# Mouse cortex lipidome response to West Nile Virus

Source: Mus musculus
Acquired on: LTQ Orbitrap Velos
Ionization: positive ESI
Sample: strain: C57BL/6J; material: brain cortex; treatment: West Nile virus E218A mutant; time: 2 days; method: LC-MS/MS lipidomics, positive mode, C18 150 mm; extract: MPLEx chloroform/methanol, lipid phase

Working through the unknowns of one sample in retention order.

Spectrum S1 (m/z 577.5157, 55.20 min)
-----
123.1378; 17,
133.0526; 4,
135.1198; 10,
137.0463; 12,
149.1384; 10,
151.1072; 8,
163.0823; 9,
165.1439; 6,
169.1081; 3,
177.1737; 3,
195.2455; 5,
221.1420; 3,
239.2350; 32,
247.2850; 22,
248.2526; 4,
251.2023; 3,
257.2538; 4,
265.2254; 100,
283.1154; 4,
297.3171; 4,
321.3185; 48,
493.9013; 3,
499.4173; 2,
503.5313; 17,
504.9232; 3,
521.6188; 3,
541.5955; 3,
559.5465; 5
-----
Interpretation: Ion formula C37H69O4+; adduct and structure open. A better scan would help confirm this.

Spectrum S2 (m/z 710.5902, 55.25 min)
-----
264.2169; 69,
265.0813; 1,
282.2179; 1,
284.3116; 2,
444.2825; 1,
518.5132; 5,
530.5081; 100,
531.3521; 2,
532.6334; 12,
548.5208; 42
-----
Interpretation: Likely formula C42H81NO8 ([M+H-H2O]+, ion C42H80NO7+). A better scan would help confirm this.
Fragment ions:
- m/z 548.5208 C39H66N+ (loss of C3H14O7)
- m/z 530.5081 C36H66O2+•
- m/z 264.2169 C13H30NO4+

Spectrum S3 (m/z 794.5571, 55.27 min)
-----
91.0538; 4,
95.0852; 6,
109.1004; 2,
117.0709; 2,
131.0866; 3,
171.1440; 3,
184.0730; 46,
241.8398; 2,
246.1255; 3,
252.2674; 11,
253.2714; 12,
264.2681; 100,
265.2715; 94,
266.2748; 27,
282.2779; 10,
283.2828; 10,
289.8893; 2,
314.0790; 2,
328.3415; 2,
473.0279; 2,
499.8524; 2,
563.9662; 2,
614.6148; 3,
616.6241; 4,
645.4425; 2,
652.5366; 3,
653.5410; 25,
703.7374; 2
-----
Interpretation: Ion formula probably C45H79NO8P+. The selected precursor is its M+2 isotope peak.

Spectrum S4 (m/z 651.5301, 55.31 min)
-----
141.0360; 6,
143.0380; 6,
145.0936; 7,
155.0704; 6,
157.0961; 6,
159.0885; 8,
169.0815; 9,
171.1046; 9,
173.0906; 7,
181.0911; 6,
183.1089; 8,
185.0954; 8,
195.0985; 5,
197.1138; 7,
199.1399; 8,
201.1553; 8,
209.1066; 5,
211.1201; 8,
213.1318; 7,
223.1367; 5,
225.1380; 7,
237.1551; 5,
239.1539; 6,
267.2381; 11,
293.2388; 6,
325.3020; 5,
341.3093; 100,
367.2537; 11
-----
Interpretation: Ion formula C43H71O4+; adduct and structure open. A better scan would help confirm this. Some main peaks are unassigned, so the spectrum may be mixed.

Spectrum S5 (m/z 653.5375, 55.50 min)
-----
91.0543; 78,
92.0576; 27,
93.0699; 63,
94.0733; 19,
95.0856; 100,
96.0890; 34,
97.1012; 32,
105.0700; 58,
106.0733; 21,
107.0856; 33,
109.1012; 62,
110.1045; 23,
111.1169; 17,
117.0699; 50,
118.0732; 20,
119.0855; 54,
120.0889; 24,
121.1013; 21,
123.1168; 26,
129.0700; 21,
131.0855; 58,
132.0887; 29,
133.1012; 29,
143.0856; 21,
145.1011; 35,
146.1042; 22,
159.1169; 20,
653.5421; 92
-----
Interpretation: Ion formula probably C43H71O4+.

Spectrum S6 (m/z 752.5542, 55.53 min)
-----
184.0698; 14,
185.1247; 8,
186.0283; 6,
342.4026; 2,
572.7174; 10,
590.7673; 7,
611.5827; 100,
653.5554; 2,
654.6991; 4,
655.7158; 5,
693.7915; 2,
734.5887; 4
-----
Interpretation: Ion formula probably C43H79NO7P+.

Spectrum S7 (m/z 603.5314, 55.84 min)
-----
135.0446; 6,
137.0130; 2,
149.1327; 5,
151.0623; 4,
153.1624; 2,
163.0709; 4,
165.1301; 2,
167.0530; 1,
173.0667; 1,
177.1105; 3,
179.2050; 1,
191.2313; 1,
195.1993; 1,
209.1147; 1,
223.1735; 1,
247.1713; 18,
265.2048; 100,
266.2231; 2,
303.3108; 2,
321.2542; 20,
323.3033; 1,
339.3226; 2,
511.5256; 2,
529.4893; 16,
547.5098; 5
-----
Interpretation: Ion formula C39H71O4+; adduct and structure open. A better scan would help confirm this. Some main peaks are unassigned, so the spectrum may be mixed.

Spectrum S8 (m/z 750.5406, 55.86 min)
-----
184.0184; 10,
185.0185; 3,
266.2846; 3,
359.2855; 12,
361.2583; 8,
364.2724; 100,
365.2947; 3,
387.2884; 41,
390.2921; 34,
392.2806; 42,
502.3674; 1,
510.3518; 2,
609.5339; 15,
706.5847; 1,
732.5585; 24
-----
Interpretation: Ion formula probably C43H77NO7P+. Class: Glycerophospholipids.
Fragment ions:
- m/z 609.5339 C38H74O3P+ (loss of C5H3NO4)
- m/z 392.2806 C23H38NO4+
- m/z 387.2884 C25H39O3+

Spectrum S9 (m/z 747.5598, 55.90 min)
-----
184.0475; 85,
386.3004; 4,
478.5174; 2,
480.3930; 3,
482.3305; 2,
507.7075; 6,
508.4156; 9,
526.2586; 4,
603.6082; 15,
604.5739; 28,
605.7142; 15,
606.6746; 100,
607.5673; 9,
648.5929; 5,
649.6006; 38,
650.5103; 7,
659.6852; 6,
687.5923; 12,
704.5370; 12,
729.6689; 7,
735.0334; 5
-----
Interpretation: Ion formula probably C40H80N2O8P+. A better scan would help confirm this.

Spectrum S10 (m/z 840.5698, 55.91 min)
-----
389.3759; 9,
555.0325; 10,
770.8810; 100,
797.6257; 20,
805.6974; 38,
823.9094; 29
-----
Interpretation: Ion formula probably C46H83NO10P+.

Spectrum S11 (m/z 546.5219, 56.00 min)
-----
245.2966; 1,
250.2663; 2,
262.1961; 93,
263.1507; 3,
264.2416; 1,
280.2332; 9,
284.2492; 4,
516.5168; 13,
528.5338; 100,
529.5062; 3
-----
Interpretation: Ion formula C36H68NO2+; adduct and structure open. A better scan would help confirm this. Some main peaks are unassigned, so the spectrum may be mixed.

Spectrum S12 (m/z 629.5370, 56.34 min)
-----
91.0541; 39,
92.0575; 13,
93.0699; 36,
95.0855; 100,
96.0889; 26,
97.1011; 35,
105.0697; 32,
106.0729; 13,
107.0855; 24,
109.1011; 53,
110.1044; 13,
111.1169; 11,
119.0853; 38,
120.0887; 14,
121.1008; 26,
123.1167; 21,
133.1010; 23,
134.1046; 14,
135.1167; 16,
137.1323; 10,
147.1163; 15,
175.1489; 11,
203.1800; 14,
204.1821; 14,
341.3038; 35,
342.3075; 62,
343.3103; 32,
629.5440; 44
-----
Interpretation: By mass alone: 147.1163 C11H15+, 137.1323 C10H17+, 135.1167 C10H15+, 133.1010 C10H13+, 123.1167 C9H15+, 121.1008 C9H13+, 119.0853 C9H11+, 111.1169 C8H15+, 109.1011 C8H13+, 107.0855 C8H11+, 105.0697 C8H9+, 97.1011 C7H13+, 95.0855 C7H11+, 93.0699 C7H9+, 91.0541 C7H7+. Possible markers: 91.0541 (benzyl or tropylium). Formula: undetermined. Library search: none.

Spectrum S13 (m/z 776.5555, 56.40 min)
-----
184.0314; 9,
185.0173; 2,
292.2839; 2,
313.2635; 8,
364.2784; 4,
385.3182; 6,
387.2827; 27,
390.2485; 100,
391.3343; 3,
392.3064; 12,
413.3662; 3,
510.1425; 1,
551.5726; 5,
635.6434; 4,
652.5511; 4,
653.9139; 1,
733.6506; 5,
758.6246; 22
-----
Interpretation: Ion formula probably C45H79NO7P+.

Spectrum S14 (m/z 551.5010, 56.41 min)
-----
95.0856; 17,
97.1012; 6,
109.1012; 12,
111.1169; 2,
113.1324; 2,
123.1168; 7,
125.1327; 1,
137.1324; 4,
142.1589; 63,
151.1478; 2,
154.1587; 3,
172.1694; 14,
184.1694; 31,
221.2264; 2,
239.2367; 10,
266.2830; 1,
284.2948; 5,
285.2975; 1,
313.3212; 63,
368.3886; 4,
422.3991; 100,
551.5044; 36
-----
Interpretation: Ion formula probably C35H67O4+. A better scan would help confirm this. Some main peaks are unassigned, so the spectrum may be mixed.

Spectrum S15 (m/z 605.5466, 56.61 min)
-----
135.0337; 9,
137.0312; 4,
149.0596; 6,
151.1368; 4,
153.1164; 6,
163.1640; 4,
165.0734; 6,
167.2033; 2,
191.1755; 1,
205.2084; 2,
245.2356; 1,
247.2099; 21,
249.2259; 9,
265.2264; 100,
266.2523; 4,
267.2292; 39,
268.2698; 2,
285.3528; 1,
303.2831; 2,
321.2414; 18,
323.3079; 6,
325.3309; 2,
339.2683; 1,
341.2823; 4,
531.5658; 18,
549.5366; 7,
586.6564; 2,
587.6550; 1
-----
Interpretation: Ion formula C39H73O4+; adduct and structure open. A better scan would help confirm this.

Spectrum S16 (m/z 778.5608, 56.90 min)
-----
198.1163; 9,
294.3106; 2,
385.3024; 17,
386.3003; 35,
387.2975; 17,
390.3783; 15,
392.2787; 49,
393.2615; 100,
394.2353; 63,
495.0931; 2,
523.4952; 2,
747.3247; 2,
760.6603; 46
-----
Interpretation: Ion formula probably C45H79NO7P+. The selected precursor is its M+2 isotope peak.

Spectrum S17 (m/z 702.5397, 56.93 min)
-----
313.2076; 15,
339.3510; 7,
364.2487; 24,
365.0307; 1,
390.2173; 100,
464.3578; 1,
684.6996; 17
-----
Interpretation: Likely the lipid PE 34:0 (C39H78NO8P, [M+H-H2O]+).
Fragment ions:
- m/z 364.2487 C21H34NO4+

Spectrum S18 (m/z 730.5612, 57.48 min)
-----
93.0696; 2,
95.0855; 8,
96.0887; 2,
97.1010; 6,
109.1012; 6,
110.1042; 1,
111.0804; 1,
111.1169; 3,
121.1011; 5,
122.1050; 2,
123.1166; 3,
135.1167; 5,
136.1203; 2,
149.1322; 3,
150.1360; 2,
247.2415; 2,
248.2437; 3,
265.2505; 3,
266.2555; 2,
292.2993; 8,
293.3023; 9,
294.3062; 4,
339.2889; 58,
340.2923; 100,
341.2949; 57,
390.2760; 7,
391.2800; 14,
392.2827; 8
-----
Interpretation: By mass alone: 109.1012 C8H13+, 97.1010 C7H13+, 95.0855 C7H11+. Formula: undetermined. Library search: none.

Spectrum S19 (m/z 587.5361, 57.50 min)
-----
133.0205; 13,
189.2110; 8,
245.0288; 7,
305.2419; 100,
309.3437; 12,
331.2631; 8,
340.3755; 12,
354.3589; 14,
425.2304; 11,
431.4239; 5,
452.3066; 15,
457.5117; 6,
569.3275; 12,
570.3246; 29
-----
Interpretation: Ion formula probably C39H71O3+. A better scan would help confirm this. Some main peaks are unassigned, so the spectrum may be mixed.
